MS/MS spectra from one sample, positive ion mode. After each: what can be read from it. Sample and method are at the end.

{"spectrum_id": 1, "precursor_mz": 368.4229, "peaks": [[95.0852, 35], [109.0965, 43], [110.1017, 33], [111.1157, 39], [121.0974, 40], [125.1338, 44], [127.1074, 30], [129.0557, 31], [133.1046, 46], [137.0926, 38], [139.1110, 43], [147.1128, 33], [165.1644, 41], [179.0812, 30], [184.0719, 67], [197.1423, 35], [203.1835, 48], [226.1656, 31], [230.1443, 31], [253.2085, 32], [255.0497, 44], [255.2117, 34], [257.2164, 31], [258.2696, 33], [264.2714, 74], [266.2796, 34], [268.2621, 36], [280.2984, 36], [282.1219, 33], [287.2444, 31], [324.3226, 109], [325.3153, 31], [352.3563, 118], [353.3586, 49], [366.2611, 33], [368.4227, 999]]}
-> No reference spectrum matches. No confident formula. Small ions: 111.1157 C8H15+, 95.0852 C7H11+. Elutes at 558 s.

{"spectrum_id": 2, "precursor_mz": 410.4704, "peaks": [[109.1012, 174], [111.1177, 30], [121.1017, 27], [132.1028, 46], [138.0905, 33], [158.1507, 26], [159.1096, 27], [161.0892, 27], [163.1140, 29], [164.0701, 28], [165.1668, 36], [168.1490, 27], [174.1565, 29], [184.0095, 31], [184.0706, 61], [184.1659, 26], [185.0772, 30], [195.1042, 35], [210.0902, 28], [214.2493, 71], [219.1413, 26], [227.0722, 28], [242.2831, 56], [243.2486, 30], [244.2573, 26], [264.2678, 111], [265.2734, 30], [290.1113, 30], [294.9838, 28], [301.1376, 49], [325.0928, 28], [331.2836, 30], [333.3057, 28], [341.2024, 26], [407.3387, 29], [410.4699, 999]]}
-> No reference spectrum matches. No confident formula. Small ions: 121.1017 C9H13+, 109.1012 C8H13+. Elutes at 565 s.

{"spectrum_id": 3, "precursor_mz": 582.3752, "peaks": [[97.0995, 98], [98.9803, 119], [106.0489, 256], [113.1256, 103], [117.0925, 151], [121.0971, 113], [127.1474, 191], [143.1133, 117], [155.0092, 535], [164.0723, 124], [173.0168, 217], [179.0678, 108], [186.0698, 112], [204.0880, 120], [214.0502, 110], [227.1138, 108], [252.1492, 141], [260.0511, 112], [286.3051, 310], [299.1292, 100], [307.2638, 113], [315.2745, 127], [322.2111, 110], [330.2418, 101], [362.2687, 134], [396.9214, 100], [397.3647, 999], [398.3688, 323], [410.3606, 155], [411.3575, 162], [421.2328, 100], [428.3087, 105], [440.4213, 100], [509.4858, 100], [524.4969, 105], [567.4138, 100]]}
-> Tentatively the lipid LPS 22:0 (C28H56NO9P, [M+H]+). Confidence 0.69. Elutes at 490 s.
Peak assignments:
  421.2328 C20H38O7P+
  410.3606 C25H48NO3+
  397.3647 C25H49O3+
  322.2111 C15H33NO4P+
  307.2638 C20H35O2+
  260.0511 C6H15NO8P+
  227.1138 C11H17NO4+•
  214.0502 C12H8NO3+
  155.0092 C3H8O5P+
  127.1474 C9H19+
  106.0489 C3H8NO3+

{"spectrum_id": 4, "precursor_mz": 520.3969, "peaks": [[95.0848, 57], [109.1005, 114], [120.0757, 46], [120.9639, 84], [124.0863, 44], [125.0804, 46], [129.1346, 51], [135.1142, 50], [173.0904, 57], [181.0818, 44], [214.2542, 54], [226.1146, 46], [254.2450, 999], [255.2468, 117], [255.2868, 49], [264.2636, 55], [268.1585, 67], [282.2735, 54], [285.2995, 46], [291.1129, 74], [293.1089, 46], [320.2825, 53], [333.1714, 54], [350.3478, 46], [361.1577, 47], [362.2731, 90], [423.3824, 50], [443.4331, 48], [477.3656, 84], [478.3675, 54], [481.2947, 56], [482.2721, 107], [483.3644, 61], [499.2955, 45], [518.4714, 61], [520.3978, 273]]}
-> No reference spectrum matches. No confident formula. Small ions: 109.1005 C8H13+, 95.0848 C7H11+. Elutes at 566 s.

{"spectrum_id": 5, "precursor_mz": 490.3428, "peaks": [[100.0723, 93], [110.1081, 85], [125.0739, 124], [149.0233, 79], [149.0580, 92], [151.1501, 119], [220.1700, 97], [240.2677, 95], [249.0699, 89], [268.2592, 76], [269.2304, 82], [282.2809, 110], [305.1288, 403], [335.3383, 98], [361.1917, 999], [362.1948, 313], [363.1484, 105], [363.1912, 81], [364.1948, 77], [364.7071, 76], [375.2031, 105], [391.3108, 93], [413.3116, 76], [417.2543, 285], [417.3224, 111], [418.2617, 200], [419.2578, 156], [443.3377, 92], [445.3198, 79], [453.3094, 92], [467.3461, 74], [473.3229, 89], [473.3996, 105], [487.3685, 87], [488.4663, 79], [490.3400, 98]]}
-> Ion formula probably C29H49NO3P+. Another ion of the same compound would help confirm this. Confidence 0.73. Elutes at 562 s.
Peak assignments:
  490.3400 precursor
  419.2578 C24H38NO3P+•
  418.2617 C25H39O3P+•
  417.2543 C25H38O3P+
  361.1917 C21H30O3P+
  305.1288 C17H22O3P+
  240.2677 C16H34N+

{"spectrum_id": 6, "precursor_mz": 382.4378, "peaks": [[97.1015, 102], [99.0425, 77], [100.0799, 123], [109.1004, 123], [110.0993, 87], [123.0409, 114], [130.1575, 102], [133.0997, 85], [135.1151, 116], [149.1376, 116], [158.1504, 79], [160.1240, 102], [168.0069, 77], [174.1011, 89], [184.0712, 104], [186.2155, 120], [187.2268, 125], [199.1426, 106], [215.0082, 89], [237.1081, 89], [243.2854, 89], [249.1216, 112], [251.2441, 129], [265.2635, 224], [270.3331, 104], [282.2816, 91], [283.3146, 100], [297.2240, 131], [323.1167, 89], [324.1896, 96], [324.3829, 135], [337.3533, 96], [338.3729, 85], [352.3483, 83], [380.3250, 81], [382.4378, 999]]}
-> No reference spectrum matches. No confident formula. Small ions: 130.1575 C8H20N+, 109.1004 C8H13+, 97.1015 C7H13+. Elutes at 542 s.

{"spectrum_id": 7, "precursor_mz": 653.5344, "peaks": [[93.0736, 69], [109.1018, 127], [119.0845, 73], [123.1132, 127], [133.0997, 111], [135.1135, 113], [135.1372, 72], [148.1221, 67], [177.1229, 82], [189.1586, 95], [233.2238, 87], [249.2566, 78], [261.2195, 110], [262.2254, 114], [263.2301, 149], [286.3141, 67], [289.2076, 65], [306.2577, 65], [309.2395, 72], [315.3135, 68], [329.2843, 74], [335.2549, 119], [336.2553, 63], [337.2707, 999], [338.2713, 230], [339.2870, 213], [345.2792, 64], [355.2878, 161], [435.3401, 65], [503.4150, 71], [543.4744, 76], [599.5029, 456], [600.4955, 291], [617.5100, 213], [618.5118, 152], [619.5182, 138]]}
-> Ion formula probably C39H73O7+. Elutes at 548 s.
Peak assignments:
  617.5100 C39H69O5+
  599.5029 C39H67O4+
  543.4744 C36H63O3+
  345.2792 C23H37O2+
  339.2870 C21H39O3+
  337.2707 C21H37O3+
  335.2549 C21H35O3+
  329.2843 C23H37O+
  309.2395 C19H33O3+
  261.2195 C18H29O+
  249.2566 C18H33+
  233.2238 C17H29+
  133.0997 C10H13+
  119.0845 C9H11+
  109.1018 C8H13+

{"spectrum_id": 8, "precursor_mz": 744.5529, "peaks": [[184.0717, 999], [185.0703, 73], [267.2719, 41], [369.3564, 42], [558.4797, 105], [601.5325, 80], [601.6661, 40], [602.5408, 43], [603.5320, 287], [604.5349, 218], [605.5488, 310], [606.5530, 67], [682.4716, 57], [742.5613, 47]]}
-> Ion formula probably C41H79NO8P+. Confidence 0.78. Elutes at 501 s.
Peak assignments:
  605.5488 C39H73O4+
  603.5320 C39H71O4+

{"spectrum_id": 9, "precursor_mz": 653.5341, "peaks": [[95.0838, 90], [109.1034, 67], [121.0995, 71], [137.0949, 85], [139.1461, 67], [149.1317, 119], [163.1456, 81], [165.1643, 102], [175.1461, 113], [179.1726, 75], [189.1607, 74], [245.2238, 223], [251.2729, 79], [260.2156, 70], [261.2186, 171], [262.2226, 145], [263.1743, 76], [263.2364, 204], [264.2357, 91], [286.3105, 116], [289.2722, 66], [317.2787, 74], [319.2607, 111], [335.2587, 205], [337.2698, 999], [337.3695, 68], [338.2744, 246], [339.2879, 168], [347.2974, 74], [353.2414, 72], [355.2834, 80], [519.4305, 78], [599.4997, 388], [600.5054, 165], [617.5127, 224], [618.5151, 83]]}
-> Ion formula probably C39H73O7+. Confidence 0.83. Elutes at 547 s.
Peak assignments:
  617.5127 C39H69O5+
  599.4997 C39H67O4+
  355.2834 C21H39O4+
  339.2879 C21H39O3+
  335.2587 C21H35O3+
  319.2607 C21H35O2+
  289.2722 C17H37O3+
  263.2364 C18H31O+
  261.2186 C18H29O+
  251.2729 C18H35+
  245.2238 C18H29+
  165.1643 C12H21+
  149.1317 C11H17+
  137.0949 C9H13O+

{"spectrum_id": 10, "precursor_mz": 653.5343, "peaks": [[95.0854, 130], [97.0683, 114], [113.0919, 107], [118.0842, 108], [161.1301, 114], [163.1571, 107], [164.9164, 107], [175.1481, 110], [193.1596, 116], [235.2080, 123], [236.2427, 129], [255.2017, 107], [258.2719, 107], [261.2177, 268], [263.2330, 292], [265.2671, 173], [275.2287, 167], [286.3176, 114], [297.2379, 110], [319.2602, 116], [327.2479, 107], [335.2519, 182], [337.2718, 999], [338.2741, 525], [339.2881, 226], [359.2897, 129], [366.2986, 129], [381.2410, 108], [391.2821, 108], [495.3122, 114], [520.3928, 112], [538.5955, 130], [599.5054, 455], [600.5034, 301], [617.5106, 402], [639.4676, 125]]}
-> Ion formula probably C39H73O7+. A better scan would help confirm this. Some main peaks are unassigned, so the spectrum may be mixed. Elutes at 543 s.

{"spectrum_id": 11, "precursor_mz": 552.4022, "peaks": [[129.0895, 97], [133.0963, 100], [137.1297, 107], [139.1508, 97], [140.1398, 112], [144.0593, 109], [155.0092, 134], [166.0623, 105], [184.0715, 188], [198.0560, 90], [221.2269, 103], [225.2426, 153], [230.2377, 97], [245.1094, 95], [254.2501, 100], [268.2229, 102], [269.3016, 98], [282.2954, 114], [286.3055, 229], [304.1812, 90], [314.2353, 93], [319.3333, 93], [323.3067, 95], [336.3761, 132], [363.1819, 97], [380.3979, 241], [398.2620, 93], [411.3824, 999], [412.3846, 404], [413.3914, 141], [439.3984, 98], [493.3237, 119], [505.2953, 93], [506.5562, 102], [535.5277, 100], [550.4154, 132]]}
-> Ion formula probably C28H59NO7P+. A better scan would help confirm this. Confidence 0.73. Elutes at 528 s.
Peak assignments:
  493.3237 C25H50O7P+
  411.3824 C26H51O3+
  319.3333 C23H43+
  221.2269 C16H29+
  166.0623 C5H13NO3P+
  155.0092 C3H8O5P+
  129.0895 C7H13O2+

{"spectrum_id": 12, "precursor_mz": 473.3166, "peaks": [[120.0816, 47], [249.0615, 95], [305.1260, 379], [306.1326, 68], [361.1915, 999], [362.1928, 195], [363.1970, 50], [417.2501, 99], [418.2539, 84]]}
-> Ion formula probably C29H46O3P+. A better scan would help confirm this. Confidence 0.73. Elutes at 559 s.
Peak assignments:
  361.1915 C21H30O3P+
Possible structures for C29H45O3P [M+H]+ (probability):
  bis(2,4-ditert-butylphenyl) methyl phosphite, COP(Oc1ccc(C(C)(C)C)cc1C(C)(C)C)Oc1ccc(C(C)(C)C)cc1C(C)(C)C 0.19
  CC(C)(C)c1ccc(OP(C)(=O)Oc2ccc(C(C)(C)C)cc2C(C)(C)C)c(C(C)(C)C)c1 0.10
  something else 0.71

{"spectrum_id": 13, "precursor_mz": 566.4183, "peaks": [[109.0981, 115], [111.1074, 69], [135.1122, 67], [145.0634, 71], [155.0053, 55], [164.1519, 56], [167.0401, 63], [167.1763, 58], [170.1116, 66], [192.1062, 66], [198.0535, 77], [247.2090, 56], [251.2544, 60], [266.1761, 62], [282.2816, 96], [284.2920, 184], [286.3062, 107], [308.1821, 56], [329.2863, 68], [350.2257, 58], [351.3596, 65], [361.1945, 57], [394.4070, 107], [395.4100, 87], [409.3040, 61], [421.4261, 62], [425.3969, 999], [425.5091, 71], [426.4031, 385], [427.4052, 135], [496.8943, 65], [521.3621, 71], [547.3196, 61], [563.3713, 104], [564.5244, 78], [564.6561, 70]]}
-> Tentatively the lipid LPE 24:0 (C29H60NO7P, [M+H]+). A better scan would help confirm this. Confidence 0.67. Elutes at 561 s.
Peak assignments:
  425.3969 C27H53O3+
  409.3040 C21H46O5P+
  351.3596 C24H47O+
  284.2920 C18H38NO+
  145.0634 C10H9O+

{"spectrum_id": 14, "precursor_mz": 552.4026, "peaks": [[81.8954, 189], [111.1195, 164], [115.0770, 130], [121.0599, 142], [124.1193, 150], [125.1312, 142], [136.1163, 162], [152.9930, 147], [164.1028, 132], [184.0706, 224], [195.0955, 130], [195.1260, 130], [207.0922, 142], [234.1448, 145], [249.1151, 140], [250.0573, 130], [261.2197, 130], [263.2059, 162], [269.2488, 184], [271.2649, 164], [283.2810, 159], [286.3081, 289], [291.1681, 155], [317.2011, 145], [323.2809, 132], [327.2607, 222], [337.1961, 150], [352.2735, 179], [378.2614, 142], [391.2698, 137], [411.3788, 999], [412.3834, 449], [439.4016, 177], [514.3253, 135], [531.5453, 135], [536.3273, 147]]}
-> Ion formula probably C28H59NO7P+. A better scan would help confirm this. Elutes at 520 s.

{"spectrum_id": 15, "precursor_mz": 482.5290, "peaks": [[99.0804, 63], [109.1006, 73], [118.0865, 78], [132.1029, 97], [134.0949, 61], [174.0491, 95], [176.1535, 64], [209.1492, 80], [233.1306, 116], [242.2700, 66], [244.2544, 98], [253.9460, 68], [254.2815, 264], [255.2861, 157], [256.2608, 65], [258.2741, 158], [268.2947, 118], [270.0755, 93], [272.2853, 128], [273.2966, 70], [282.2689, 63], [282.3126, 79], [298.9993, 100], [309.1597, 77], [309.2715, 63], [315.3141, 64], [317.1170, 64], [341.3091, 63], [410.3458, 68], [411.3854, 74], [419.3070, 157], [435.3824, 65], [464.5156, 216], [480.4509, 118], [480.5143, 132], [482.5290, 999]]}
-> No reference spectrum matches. No confident formula. Small ions: 118.0865 C5H12NO2+, 109.1006 C8H13+. Elutes at 569 s.

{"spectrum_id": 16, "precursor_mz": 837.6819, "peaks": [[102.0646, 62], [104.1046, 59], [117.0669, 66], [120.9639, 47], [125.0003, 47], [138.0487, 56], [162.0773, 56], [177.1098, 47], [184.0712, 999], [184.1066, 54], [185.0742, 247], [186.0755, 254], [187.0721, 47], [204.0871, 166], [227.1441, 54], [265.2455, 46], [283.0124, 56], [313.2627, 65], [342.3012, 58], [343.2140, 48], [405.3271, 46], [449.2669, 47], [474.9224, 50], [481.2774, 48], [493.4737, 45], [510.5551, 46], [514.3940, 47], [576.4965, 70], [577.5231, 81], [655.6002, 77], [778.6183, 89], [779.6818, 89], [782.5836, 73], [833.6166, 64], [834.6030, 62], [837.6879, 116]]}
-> Ion formula probably C49H94N2O6P+. Elutes at 529 s.

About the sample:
Organism: Homo sapiens
Instrument: maXis
Clinical group: cystic fibrosis
Material: cystic fibrosis sputum
Dose: pH 6.5
Treatment: culture in medium at set pH
Project: WinCF pH Experiment Dec 2015
